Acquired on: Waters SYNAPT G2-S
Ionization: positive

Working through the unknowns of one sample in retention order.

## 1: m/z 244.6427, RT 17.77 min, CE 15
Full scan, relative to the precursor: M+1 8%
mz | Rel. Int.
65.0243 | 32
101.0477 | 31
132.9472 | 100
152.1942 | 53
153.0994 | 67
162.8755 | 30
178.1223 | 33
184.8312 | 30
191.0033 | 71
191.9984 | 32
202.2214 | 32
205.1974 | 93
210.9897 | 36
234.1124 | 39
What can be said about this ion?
Not annotated.

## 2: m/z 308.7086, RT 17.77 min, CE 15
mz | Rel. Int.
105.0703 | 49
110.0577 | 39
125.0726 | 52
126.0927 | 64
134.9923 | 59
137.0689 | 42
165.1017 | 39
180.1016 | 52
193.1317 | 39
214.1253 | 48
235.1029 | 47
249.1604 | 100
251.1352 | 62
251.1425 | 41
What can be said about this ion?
Unassigned. The spectrum may be mixed.

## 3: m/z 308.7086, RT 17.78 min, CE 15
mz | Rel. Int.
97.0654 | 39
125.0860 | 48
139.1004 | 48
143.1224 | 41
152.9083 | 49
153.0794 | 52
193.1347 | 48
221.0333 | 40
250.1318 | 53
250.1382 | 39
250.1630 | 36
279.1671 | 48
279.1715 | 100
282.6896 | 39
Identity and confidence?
Not annotated. The spectrum may be mixed.

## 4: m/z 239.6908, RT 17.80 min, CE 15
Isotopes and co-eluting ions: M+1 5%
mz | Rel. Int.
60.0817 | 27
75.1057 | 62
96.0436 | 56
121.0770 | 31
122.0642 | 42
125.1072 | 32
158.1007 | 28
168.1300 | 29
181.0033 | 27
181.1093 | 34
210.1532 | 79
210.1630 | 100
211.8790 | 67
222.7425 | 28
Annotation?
Not annotated.

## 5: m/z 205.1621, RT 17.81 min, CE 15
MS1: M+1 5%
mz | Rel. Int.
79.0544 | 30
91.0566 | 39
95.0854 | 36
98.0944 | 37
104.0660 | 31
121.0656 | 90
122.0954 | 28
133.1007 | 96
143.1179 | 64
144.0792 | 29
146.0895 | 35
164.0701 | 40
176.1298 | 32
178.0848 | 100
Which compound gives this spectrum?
Mass differences fit C3H9N to 146.0895. Fragments with one fitting formula: 98.0944 C6H12N+.

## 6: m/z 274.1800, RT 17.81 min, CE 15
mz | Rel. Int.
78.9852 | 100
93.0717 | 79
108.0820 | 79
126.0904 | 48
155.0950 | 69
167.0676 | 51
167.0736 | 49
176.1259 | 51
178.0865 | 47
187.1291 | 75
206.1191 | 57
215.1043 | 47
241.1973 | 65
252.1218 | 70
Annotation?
Mass differences fit C3H9N to 215.1043, C5H8 to 206.1191. Fragments with one fitting formula: 108.0820 C7H10N+.

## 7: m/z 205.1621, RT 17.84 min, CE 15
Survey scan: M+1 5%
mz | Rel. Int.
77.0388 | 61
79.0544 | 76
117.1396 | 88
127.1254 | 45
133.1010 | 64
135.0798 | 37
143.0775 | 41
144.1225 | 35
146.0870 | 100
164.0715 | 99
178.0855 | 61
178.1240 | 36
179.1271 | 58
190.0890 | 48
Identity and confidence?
Mass differences fit C3H9N to 146.0870.

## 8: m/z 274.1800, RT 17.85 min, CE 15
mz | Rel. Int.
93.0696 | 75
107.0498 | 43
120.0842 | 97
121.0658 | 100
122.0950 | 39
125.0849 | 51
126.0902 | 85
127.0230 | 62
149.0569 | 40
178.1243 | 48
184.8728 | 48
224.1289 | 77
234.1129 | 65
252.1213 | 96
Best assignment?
Ion formula probably C17H24NO2+. Much of the strong signal is not assigned to this ion.

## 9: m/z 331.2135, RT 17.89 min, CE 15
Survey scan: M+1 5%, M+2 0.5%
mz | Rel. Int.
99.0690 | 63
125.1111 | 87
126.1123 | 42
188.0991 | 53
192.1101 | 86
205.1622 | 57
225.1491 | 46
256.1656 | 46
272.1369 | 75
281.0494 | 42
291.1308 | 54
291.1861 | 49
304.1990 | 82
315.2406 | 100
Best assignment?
Mass differences fit C3H9N to 272.1369.

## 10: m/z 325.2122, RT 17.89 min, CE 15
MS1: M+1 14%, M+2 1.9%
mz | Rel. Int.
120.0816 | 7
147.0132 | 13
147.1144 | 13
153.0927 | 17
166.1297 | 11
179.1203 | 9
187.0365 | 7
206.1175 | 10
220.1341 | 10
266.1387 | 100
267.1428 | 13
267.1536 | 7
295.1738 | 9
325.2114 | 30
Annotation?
Formula candidates: C17H29N2O4+ 0.23. Mass differences fit C3H9N to 266.1387.

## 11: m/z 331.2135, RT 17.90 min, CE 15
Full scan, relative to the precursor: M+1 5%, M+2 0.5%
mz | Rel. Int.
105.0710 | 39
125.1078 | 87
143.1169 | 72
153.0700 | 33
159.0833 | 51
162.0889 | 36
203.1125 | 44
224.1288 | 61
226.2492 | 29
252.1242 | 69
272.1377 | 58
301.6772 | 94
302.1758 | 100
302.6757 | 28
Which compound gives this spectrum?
Mass differences fit C3H9N to 272.1377. Fragments with one fitting formula: 125.1078 C7H13N2+.

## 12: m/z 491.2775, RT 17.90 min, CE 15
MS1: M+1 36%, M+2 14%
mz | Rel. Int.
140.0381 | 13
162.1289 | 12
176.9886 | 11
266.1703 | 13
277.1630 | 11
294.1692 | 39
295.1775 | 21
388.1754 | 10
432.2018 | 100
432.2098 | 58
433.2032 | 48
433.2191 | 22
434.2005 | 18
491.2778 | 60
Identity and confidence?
Mass differences fit C3H9N to 432.2018.

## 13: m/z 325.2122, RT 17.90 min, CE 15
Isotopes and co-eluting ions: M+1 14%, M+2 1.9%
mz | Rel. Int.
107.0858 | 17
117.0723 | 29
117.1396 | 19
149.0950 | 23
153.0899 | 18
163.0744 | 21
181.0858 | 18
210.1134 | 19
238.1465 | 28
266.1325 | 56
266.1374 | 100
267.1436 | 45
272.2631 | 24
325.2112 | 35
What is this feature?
Mass differences fit C3H9N to 266.1374. Fragments with one fitting formula: 117.1396 C6H17N2+, 107.0858 C8H11+.

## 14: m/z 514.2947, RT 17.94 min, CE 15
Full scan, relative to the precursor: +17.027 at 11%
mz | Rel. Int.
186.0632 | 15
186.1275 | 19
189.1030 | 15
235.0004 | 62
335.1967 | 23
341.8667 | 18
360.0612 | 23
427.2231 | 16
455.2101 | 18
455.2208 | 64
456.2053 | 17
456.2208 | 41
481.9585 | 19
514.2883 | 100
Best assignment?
Mass differences fit C3H9N to 455.2208.

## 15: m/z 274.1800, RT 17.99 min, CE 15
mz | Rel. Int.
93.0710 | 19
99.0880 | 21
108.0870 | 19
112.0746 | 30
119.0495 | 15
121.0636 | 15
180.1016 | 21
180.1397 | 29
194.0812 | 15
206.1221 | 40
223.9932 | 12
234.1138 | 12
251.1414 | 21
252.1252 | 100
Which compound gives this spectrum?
Fragments with one fitting formula: 93.0710 C7H9+.

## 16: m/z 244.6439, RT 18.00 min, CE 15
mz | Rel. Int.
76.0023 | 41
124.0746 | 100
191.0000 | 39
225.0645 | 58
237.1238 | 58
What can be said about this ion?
Likely multiply charged ion. This ion alone may not settle the call.

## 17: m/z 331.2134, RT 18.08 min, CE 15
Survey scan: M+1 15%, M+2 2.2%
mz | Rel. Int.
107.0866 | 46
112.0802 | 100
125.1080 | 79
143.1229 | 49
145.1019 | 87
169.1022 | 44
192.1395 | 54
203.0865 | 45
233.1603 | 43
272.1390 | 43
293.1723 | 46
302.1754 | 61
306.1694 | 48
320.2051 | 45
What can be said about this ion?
Mass differences fit C3H9N to 272.1390. Fragments with one fitting formula: 125.1080 C7H13N2+, 107.0866 C8H11+.

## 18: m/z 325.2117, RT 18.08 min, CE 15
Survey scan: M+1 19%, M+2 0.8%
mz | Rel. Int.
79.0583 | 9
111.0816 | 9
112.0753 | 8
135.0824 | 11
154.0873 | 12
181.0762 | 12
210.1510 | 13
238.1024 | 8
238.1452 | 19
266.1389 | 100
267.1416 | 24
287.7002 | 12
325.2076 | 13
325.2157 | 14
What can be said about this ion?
Mass differences fit C3H9N to 266.1389. Fragments with one fitting formula: 154.0873 C8H12NO2+, 111.0816 C7H11O+.

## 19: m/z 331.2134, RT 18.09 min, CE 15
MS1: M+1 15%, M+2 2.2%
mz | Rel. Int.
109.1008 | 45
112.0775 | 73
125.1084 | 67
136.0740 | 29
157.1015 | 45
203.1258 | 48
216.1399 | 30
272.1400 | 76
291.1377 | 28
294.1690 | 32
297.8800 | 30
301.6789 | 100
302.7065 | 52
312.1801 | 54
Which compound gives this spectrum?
Mass differences fit C3H9N to 272.1400. Fragments with one fitting formula: 125.1084 C7H13N2+.

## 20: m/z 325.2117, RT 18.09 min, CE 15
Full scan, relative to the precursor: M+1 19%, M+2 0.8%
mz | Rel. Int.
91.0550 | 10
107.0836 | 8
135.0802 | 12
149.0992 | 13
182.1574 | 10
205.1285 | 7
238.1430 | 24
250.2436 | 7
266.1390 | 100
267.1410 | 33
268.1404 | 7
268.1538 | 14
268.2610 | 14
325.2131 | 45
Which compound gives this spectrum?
Mass differences fit C3H9N to 266.1390.

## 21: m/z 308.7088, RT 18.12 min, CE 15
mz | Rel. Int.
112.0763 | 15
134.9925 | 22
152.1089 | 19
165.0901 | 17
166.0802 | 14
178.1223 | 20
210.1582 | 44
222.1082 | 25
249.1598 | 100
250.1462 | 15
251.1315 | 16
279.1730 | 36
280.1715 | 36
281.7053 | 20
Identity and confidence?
No annotation. The spectrum may be mixed.

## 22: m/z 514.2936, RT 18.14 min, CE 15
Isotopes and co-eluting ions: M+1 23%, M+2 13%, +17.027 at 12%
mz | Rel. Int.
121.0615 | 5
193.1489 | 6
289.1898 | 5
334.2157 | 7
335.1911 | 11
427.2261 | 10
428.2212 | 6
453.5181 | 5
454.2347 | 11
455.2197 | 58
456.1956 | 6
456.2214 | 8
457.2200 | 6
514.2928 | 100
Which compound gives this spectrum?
Mass differences fit C3H9N to 455.2197.

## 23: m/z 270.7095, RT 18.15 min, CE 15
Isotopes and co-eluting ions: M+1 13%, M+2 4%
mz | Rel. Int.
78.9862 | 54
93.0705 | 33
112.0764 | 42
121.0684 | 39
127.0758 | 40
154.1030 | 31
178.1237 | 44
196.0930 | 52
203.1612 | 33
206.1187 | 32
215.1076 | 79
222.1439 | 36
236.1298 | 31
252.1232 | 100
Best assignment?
No confident match or formula.

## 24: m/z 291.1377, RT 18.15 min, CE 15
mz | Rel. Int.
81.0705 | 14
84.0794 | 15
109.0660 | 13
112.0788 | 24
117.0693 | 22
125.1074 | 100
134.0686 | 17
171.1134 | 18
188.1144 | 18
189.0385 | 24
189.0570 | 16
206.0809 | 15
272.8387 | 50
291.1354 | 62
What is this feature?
Fragments with one fitting formula: 125.1074 C7H13N2+, 109.0660 C7H9O+, 84.0794 C5H10N+, 81.0705 C6H9+.

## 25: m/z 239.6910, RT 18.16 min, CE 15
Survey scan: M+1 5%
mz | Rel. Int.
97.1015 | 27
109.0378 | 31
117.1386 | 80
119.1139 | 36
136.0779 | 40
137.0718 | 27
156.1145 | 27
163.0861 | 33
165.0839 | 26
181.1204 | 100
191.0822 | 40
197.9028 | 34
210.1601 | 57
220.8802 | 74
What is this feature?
Unknown.

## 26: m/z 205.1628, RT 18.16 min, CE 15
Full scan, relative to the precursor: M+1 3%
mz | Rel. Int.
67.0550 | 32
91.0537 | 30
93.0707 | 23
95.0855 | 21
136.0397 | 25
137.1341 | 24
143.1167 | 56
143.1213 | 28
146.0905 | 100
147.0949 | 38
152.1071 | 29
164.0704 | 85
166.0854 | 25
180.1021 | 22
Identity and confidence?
Mass differences fit C3H9N to 146.0905.

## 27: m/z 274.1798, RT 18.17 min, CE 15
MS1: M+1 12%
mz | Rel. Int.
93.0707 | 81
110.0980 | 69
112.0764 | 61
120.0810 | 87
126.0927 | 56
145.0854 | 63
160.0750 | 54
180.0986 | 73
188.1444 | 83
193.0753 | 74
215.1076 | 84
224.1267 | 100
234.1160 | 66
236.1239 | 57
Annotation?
Mass differences fit C3H9N to 215.1076. Fragments with one fitting formula: 126.0927 C7H12NO+, 93.0707 C7H9+.

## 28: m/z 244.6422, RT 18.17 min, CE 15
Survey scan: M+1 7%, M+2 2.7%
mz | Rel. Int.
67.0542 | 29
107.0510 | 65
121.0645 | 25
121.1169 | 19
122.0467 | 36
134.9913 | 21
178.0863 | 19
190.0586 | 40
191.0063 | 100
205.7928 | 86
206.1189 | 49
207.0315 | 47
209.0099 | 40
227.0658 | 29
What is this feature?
Likely multiply charged ion. This ion alone may not settle the call.

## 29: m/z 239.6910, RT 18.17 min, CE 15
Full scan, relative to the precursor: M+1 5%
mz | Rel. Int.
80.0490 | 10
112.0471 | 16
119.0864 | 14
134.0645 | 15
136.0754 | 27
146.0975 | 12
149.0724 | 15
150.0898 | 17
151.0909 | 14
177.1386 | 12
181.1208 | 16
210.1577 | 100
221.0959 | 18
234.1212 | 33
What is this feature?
Unassigned.
